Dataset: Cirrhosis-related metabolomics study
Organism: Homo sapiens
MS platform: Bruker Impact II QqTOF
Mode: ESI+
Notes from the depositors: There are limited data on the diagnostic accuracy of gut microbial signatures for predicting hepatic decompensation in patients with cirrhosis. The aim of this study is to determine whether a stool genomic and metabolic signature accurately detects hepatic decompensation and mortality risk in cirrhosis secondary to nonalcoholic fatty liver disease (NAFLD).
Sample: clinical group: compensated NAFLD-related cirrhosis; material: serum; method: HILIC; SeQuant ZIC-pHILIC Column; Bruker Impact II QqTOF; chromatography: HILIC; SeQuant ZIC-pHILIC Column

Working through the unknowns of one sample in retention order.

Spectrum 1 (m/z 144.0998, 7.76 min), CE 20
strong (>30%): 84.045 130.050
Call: Composition C7H14NO2+; not identified further. Confidence 0.97.

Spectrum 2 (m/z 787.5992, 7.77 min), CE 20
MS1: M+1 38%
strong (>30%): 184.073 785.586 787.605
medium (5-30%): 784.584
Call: Composition C44H85NO8P+; not identified further. Likely class: Glycerophospholipids. What was isolated is the M+1 isotope of that ion. Confidence 0.96.

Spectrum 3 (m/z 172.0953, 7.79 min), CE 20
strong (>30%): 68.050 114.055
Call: Peaks explained: 114.055 C5H8NO2+, 68.050 C4H6N+. C8H14NO3+; most likely C8H13NO3 as [M+H]+. No structure assigned. Likely class: Carboxylic acids and derivatives. Confidence 0.83.
Chance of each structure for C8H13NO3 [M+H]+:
0.22 CC(=O)CC1CCC(C(=O)O)N1 (in silico)
0.78 none of these

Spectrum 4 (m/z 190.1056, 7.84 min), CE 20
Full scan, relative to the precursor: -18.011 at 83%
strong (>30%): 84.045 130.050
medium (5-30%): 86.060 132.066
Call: Peaks explained: 130.050 C5H8NO3+, 84.045 C4H6NO+. Best ion formula, uncertain: C8H16NO4+. Likely class: Carboxylic acids and derivatives. Confidence 0.85.

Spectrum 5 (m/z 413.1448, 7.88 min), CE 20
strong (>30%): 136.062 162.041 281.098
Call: [M+H]+ of C15H20N6O8, probably N6-Threonylcarbamoyladenosine, CC(O)C(NC(=O)Nc1ncnc2c1ncn2C1OC(CO)C(O)C1O)C(=O)O. Confidence 0.76.
Chance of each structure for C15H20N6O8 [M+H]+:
0.76 N6-Threonylcarbamoyladenosine, CC(O)C(NC(=O)Nc1ncnc2c1ncn2C1OC(CO)C(O)C1O)C(=O)O
0.24 none of these

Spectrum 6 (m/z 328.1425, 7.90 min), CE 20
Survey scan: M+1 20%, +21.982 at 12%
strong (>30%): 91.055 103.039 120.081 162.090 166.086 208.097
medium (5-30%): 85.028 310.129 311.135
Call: C15H22NO7+; most likely C15H21NO7 as [M+H]+. No structure assigned. This scan alone may not settle the call. Confidence 0.91.
Chance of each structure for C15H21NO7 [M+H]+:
0.18 O=C(O)C(Cc1ccccc1)NC1OC(CO)C(O)C(O)C1O (in silico)
0.82 none of these

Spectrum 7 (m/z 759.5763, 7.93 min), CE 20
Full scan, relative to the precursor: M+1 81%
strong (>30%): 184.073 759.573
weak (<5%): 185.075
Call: Likely the lipid PC 34:2 (C42H80NO8P, [M+H]+). What was isolated is the M+1 isotope of that ion. Confidence 0.79.

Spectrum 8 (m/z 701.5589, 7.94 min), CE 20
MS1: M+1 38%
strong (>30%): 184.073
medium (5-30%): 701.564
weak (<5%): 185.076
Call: C39H78N2O6P+; most likely C39H77N2O6P as [M+H]+. No structure assigned. Likely class: Sphingolipids. Confidence 0.98.

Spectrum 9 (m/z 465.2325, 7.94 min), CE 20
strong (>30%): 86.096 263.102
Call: Best ion formula, uncertain: C22H33N4O7+. This scan alone may not settle the call. Confidence 0.73.

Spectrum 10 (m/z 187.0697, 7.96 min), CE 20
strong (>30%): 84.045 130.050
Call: Peaks explained: 130.050 C5H8NO3+, 84.045 C4H6NO+. Composition C7H11N2O4+; not identified further. Likely class: Carboxylic acids and derivatives. Confidence 0.99.
Chance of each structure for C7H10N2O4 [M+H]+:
0.14 NCC(=O)N1C(=O)CCC1C(=O)O (in silico)
0.05 Pyroglutamylglycine, O=C(O)CNC(=O)C1CCC(O)=N1
0.81 none of these

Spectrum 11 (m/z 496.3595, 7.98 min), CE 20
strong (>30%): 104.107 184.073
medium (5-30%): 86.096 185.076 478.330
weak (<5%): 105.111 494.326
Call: Low-mass fragments fit 104.107 C5H14NO+, 86.096 C5H12N+. Tentative formulas, best first: C26H51NNaO6+ 0.13.

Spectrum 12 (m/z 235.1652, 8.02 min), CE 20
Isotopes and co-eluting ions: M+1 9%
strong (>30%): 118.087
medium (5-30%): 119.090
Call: Composition C10H23N2O4+; not identified further. Confidence 0.97.

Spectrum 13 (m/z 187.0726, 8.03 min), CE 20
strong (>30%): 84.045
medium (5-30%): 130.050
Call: Assigned ions: 130.050 C5H8NO3+, 84.045 C4H6NO+. Composition C7H11N2O4+; not identified further. Confidence 0.99.
Chance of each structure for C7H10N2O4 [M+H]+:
0.14 NCC(=O)N1C(=O)CCC1C(=O)O (in silico)
0.05 Pyroglutamylglycine, O=C(O)CNC(=O)C1CCC(O)=N1
0.81 none of these

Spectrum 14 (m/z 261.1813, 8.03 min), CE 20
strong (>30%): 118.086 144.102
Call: Assigned ions: 144.102 C7H14NO2+, 118.086 C5H12NO2+. C12H25N2O4+; most likely C12H24N2O4 as [M+H]+. No structure assigned. Confidence 0.72.

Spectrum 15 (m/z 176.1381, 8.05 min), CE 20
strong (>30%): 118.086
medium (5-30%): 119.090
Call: Composition C7H18N3O2+; not identified further. Confidence 0.96.
Chance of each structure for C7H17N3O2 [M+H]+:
0.12 3-[bis(2-hydroxyethyl)amino]propanimidamide, N=C(N)CCN(CCO)CCO
0.88 none of these
